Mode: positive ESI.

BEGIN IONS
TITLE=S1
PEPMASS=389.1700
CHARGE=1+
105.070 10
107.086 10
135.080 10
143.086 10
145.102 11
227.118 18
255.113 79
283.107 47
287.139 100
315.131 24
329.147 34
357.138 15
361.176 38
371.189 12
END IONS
Neutral losses: CO to 361.176, C6H10O5 to 227.118. By mass alone: 145.102 C11H13+, 143.086 C11H11+, 135.080 C9H11O+, 107.086 C8H11+, 105.070 C8H9+. Formula: undetermined. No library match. RT 7.7 min.

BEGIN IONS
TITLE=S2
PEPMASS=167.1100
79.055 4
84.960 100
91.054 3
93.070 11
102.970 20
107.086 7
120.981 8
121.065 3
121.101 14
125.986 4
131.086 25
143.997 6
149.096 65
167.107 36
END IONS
Formula: undetermined. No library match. RT 7.1 min.

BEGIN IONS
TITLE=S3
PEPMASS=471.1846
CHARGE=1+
109.026 1
113.023 1
119.086 1
127.037 1
149.023 1
171.066 2 C8H11O4+
195.063 26 C8H12NaO4+
207.066 1
213.074 16 C8H14NaO5+
281.100 41 C12H18NaO6+
299.110 26 C12H20NaO7+
367.137 19 C16H24NaO8+
385.148 15 C16H26NaO9+ (C4H6O2 lost)
471.184 100 C20H32NaO11+ (precursor)
END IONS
[M+Na]+ of C20H32O11, probably CC(O)CC(=O)OC(C)CC(=O)OC(C)CC(=O)OC(C)CC(=O)OC(C)CC(=O)O. RT 7.2 min.
Ranked candidates for C20H32O11 [M+Na]+: CC(O)CC(=O)OC(C)CC(=O)OC(C)CC(=O)OC(C)CC(=O)OC(C)CC(=O)O (0.78) | not listed (0.22)

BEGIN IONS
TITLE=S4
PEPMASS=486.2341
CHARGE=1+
81.070 10 C6H9+
87.044 20 C4H7O2+
89.060 59 C4H9O2+
99.044 100 C5H7O2+
117.055 22 C5H9O3+
133.086 48 C6H13O3+
271.133 8
313.144 10
359.149 10 C20H23O6+
373.165 12 C21H25O6+
391.177 11 C21H27O7+ (C2H9NO3 lost)
419.167 14
437.184 12
451.199 11 C23H31O9+ (H2O + NH3 lost)
END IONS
Ion C23H36NO10+, likely [M+NH4]+ of C23H32O10; structure open. RT 7.3 min.

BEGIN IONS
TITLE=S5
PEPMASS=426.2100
253.124 31
271.134 33
285.149 42 C18H21O3+
299.128 31 C18H19O4+
313.143 58 C19H21O4+
331.155 64 C19H23O5+ (C2H9NO3 lost)
345.170 43 C20H25O5+ (CH7NO3 lost)
349.165 32 C19H25O6+ (C2H7NO2 lost)
359.149 67 C20H23O6+ (CH9NO2 lost)
363.181 33 C20H27O6+ (CH5NO2 lost)
373.165 39 C21H25O6+ (2 H2O + NH3 lost)
377.160 70 C20H25O7+ (CH7NO lost)
391.174 100
409.185 50 C21H29O8+ (NH3 lost)
END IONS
Ion C21H32NO8+, likely [M+NH4]+ of C21H28O8; structure open. RT 7.3 min.

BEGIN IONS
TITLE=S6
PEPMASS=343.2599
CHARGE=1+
113.060 69 C6H9O2+
119.086 51 C9H11+
121.102 43 C9H13+
149.060 56 C9H9O2+
170.155 64 C10H20NO+
173.096 47 C12H13O+
187.112 57 C13H15O+
191.107 44
198.149 100 C11H20NO2+
205.122 43
215.107 46
233.117 65
247.134 59
293.138 44
END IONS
Ion C18H35N2O4+, likely [M+H]+ of C18H34N2O4; structure open. A better scan would help confirm this. RT 7.3 min.

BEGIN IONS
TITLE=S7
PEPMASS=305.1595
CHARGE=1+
83.049 62 C5H7O+
87.044 29 C4H7O2+
101.060 100 C5H9O2+
115.075 19 C6H11O2+
119.070 32 C5H11O3+
129.018 9 C5H5O4+
151.076 8 C9H11O2+
157.101 9 C12H13+
171.117 10 C13H15+
199.112 7
241.160 8
245.116 7
259.170 9
287.164 16
END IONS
Ion C14H25O7+, likely [M+H]+ of C14H24O7; structure open. RT 7.1 min.

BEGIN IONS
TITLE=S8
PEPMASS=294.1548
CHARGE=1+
101.023 9 C4H5O3+
111.008 2
119.034 7 C4H7O4+
129.018 96 C5H5O4+
134.096 2
139.003 4
143.034 100 C6H7O4+
157.014 3
171.029 6
175.060 8 C7H11O5+
185.081 92 C9H13O4+
217.107 33 C10H17O5+ (C2H7NO2 lost)
234.113 1
277.124 2
END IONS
Tentatively CCCCOC(=O)CC(O)(CC(=O)OC)C(=O)OC (C12H20O7, [M+NH4]+). Likely class: Carboxylic acids and derivatives. RT 7.2 min.
Ranked candidates for C12H20O7 [M+NH4]+: CCCCOC(=O)CC(O)(CC(=O)OC)C(=O)OC (0.64) | not listed (0.36)

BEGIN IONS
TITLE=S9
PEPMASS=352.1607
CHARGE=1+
101.023 6 C4H5O3+
111.008 5 C5H3O3+
119.034 4 C4H7O4+
129.018 100 C5H5O4+
139.003 3
143.034 50 C6H7O4+
157.013 2
171.029 3
185.081 91 C9H13O4+
201.039 3
217.107 20 C10H17O5+
275.110 2
317.175 2
335.186 2
END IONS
[M+NH4]+ of C14H22O9; a weak lead is CCCCOC(=O)COC(=O)CC(O)(CC(=O)OC)C(=O)OC or something close to it. Likely class: Carboxylic acids and derivatives. RT 7.6 min.

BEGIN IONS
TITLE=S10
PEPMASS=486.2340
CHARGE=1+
119.086 40 C9H11+
123.081 43 C8H11O+
271.133 44
313.143 47
331.155 43
359.149 64 C20H23O6+
373.164 60 C21H25O6+
377.161 48 C20H25O7+
391.176 69 C21H27O7+ (C2H9NO3 lost)
401.159 41 C22H25O7+ (CH11NO3 lost)
419.167 100
437.184 89
447.350 43
451.193 68
END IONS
Ion C23H36NO10+, likely [M+NH4]+ of C23H32O10; structure open. RT 7.6 min.

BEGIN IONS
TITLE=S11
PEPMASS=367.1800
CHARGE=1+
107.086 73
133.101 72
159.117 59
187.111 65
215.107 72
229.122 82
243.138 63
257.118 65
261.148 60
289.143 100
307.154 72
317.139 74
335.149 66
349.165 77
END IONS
Probably not a sample metabolite as such: calcium adduct ion, CaC18H31O5+. RT 7.7 min.

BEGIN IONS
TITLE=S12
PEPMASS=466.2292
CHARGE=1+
87.044 57 C4H7O2+
105.055 12 C4H9O3+
155.070 100 C8H11O3+
173.081 35 C8H13O4+
191.092 19 C8H15O5+
241.107 10 C12H17O5+
259.118 30 C12H19O6+
277.129 14 C12H21O7+
345.155 9 C16H25O8+
363.167 5 C16H27O9+
431.166 4
431.218 5
447.347 5
449.169 4
END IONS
[M+NH4]+ of C20H32O11, probably CC(O)CC(=O)OC(C)CC(=O)OC(C)CC(=O)OC(C)CC(=O)OC(C)CC(=O)O. RT 7.2 min.
Ranked candidates for C20H32O11 [M+NH4]+: CC(O)CC(=O)OC(C)CC(=O)OC(C)CC(=O)OC(C)CC(=O)OC(C)CC(=O)O (0.72) | not listed (0.28)

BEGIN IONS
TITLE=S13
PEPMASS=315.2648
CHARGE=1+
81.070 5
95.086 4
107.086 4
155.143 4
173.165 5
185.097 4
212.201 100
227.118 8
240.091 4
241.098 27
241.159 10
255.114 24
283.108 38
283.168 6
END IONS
Ion C17H35N2O3+, likely [M+H]+ of C17H34N2O3; structure open. RT 7.1 min.

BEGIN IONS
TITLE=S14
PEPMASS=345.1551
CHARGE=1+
115.076 4
129.018 100 C5H5O4+
139.003 15
147.029 4 C5H7O5+
157.013 32 C6H5O5+
183.066 23 C9H11O4+
185.081 35 C9H13O4+
201.076 4 C9H13O5+
203.092 3
213.076 4
217.035 7 C8H9O7+
257.136 4
299.165 4
327.160 4
END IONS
Ion C16H25O8+, likely [M+H]+ of C16H24O8; structure open. RT 7.1 min.

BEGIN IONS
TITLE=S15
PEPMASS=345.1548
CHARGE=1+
105.070 7 C8H9+
107.086 7 C8H11+
119.086 7 C9H11+
129.018 100 C5H5O4+
133.101 7 C10H13+
139.003 33
157.013 63 C6H5O5+
157.101 7 C12H13+
185.081 29 C9H13O4+
197.133 7 C15H17+
225.128 9
299.163 8
303.145 9 C14H23O7+ (C2H2O lost)
327.159 12
END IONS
Ion C16H25O8+, likely [M+H]+ of C16H24O8; structure open. A better scan would help confirm this. RT 7.6 min.
Ranked candidates: 1,4,11,14-tetraoxacycloicosane-5,10,15,20-tetrone, O=C1CCCCC(=O)OCCOC(=O)CCCCC(=O)OCCO1 as [M+H]+ (0.22) | O=C(O)CCCCC(=O)OCCOCCOC(=O)CCCCC(=O)O as [M+H-H2O]+ (0.04) | not listed (0.74)

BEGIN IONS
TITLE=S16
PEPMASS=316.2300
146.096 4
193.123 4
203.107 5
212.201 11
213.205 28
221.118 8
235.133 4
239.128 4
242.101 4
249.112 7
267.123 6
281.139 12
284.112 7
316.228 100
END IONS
Formula: undetermined. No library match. RT 7.1 min.

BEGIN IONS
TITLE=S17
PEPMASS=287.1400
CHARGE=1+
107.086 3
147.044 18
149.060 3
149.096 3
175.016 100 C6H8O4P+
177.091 4
195.053 3
208.089 4
209.117 3
223.112 21
231.078 25 C10H16O4P+ (C4H8 lost)
241.123 7
251.115 9
269.118 6
END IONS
Tentative composition C14H24O4P+. RT 7.6 min.
Ranked candidates for C14H23O4P [M+H]+: dibutyl phenyl phosphate, CCCCOP(=O)(OCCCC)Oc1ccccc1 (0.12) | not listed (0.88)

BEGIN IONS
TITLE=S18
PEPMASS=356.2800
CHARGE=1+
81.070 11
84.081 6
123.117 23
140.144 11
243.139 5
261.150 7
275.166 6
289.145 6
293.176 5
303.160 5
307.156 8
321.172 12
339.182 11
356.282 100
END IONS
Ion C20H38NO4+, likely [M+H]+ of C20H37NO4; structure open. RT 7.6 min.

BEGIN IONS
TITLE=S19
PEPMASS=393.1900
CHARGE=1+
133.101 34 C10H13+
157.102 34 C12H13+
171.117 35 C13H15+
227.107 34 C15H15O2+
255.138 51 C17H19O2+
269.154 43 C18H21O2+
283.133 42 C18H19O3+
297.148 47 C19H21O3+ (C2H8O4 lost)
301.144 37 C18H21O4+ (C3H8O3 lost)
315.159 61 C19H23O4+ (C2H6O3 lost)
329.175 35 C20H25O4+ (CH2O2 + H2O lost)
361.166 39 C20H25O6+ (CH4O lost)
375.180 49 C21H27O6+ (H2O lost)
393.190 100 C21H29O7+ (precursor)
END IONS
Ion C21H29O7+, likely [M+H]+ of C21H28O7; structure open. RT 7.6 min.

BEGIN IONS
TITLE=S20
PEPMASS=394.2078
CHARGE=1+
83.049 23 C5H7O+
97.065 15 C6H9O+
101.060 100 C5H9O2+
111.044 95 C6H7O2+
115.076 32 C6H11O2+
129.055 32 C6H9O3+
143.071 45 C7H11O3+
161.081 26 C7H13O4+
185.081 28 C9H13O4+
217.107 79 C10H17O5+
299.128 13
359.174 95
377.157 27
377.202 18
END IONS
Ion C17H32NO9+, likely [M+NH4]+ of C17H28O9; structure open. Likely class: Carboxylic acids and derivatives. A better scan would help confirm this. RT 7.3 min.

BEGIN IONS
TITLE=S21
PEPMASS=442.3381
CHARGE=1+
89.060 15 C4H9O2+
99.044 38 C5H7O2+
99.081 10 C6H11O+
115.076 16 C6H11O2+
117.055 15 C5H9O3+
117.091 100 C6H13O2+
123.081 16 C8H11O+
133.086 11 C6H13O3+
175.133 44 C9H19O3+
183.102 21 C10H15O3+
233.175 17 C12H25O4+
375.184 7
425.223 14
425.310 10 C21H45O8+ (NH3 lost)
END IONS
[M+NH4]+ of C21H44O8; a weak lead is PPG (7), CC(O)COC(C)COC(C)COC(C)COC(C)COC(C)COC(C)CO or something close to it. RT 7.1 min.
Ranked candidates for C21H44O8 [M+NH4]+: PPG (7), CC(O)COC(C)COC(C)COC(C)COC(C)COC(C)COC(C)CO (0.08) | OCCCOCCCOCCCOCCCOCCCOCCCOCCCO (0.03) | not listed (0.89)

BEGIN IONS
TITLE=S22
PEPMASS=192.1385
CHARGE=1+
91.054 2
100.076 16 C5H10NO+ (C7H8 lost)
119.049 73 C8H7O+ (C4H11N lost)
192.139 100 C12H18NO+ (precursor)
END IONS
Tentatively DEET, CCN(CC)C(=O)c1cccc(C)c1 (C12H17NO, [M+H]+). RT 7.4 min.
Ranked candidates for C12H17NO [M+H]+: DEET, CCN(CC)C(=O)c1cccc(C)c1 (0.52) | not listed (0.48)

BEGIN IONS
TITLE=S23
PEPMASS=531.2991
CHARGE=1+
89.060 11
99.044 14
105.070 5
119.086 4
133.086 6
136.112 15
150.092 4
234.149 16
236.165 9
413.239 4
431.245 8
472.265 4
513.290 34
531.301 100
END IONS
Neutral losses: H2O to 513.290. By mass alone: 150.092 C9H12NO+, 136.112 C9H14N+, 133.086 C6H13O3+, 119.086 C9H11+, 105.070 C8H9+, 99.044 C5H7O2+, 89.060 C4H9O2+. Commonly read as 133.086 (polyethylene glycol unit), 89.060 (polyethylene glycol unit), though other structures fit. Formula: undetermined. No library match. RT 7.3 min.

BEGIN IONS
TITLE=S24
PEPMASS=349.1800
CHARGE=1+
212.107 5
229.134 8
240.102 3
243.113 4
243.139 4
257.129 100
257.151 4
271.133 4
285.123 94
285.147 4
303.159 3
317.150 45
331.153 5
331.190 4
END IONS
Reads as metal adduct ion. RT 7.0 min.

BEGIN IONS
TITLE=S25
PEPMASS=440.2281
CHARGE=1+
115.076 35 C6H11O2+
117.091 27 C6H13O2+
313.143 27 C19H21O4+
327.159 30 C20H23O4+
345.133 27 C19H21O6+ (C3H13NO2 lost)
345.170 37 C20H25O5+ (C2H9NO3 lost)
359.187 26 C21H27O5+ (CH7NO3 lost)
373.165 36 C21H25O6+ (CH9NO2 lost)
375.289 44
387.181 34 C22H27O6+ (2 H2O + NH3 lost)
391.180 33
405.196 45
422.289 100
423.212 26
END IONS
Ion C22H34NO8+, likely [M+NH4]+ of C22H30O8; structure open. RT 7.2 min.

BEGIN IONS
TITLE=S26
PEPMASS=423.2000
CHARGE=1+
93.070 79 C7H9+
95.086 76 C7H11+
109.065 86 C7H9O+
119.086 67 C9H11+
135.081 76 C9H11O+
173.096 74 C12H13O+
197.132 75 C15H17+
225.128 78 C16H17O+
285.148 73 C18H21O3+
309.156 97 C13H25O8+
313.143 75 C19H21O4+
327.159 100 C20H23O4+ (C2H8O4 lost)
345.171 100 C20H25O5+ (C2H6O3 lost)
373.164 71 C21H25O6+ (CH6O2 lost)
END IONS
Ion C22H31O8+, likely [M+H]+ of C22H30O8; structure open. A better scan would help confirm this. RT 7.6 min.

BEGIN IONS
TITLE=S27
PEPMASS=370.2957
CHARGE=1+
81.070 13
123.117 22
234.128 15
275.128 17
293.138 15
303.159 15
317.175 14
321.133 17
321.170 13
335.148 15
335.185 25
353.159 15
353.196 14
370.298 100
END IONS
By mass alone: 123.117 C9H15+, 81.070 C6H9+. Formula: undetermined. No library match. RT 7.6 min.

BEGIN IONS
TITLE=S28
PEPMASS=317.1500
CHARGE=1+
93.070 18 C7H9+
125.060 66 C7H9O2+
129.018 80 C5H5O4+
139.003 36
143.034 48 C6H7O4+
157.013 42
171.029 57
175.039 19 C10H7O3+
185.081 53 C9H13O4+
193.050 25 C10H9O4+
257.129 100 C15H17N2O2+ (C2H4O2 lost)
271.169 20
285.123 81 C16H17N2O3+ (CH4O lost)
299.094 27
END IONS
Ion C17H21N2O4+, likely [M+H]+ of C17H20N2O4; structure open. RT 7.0 min.

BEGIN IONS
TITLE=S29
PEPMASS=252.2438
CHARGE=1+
83.086 3 C6H11+
88.087 1
125.108 19 C7H13N2+
153.139 1 C9H17N2+ (C6H13N lost)
170.165 2 C9H20N3+ (C6H10 lost)
207.186 4 C13H23N2+ (C2H7N lost)
252.244 100 C15H30N3+ (precursor)
END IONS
Tentatively 2,3-dicyclohexyl-1,1-dimethylguanidine, CN(C)C(=NC1CCCCC1)NC1CCCCC1 (C15H29N3, [M+H]+). RT 7.5 min.
Ranked candidates for C15H29N3 [M+H]+: 2,3-dicyclohexyl-1,1-dimethylguanidine, CN(C)C(=NC1CCCCC1)NC1CCCCC1 (0.51) | not listed (0.49)

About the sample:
Source given for the study: environmental samples
Instrument: Q Exactive
Preparation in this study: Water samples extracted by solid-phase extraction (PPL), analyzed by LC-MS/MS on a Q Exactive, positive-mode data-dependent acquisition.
Setting: coral reef, Moorea
Extract: solid-phase extraction (PPL)
Material: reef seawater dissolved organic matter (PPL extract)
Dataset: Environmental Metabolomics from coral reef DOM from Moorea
